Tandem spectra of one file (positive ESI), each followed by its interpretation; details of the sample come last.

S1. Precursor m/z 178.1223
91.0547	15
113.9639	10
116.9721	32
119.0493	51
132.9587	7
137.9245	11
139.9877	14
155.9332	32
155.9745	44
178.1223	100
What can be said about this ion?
Tentative composition C11H16NO+. RT 7.8 min.

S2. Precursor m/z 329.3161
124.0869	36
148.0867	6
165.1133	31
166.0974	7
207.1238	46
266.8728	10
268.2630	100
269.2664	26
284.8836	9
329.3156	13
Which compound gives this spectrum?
Tentative composition C19H41N2O2+. This scan alone may not settle the call. RT 7.8 min.

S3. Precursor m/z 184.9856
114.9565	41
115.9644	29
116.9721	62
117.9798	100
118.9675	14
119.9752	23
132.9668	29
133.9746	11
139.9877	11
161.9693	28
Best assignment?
Reads as inorganic or metal-containing ion. RT 7.8 min.

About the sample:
Sample origin: Homo sapiens
Acquired on: Q Exactive
Preparation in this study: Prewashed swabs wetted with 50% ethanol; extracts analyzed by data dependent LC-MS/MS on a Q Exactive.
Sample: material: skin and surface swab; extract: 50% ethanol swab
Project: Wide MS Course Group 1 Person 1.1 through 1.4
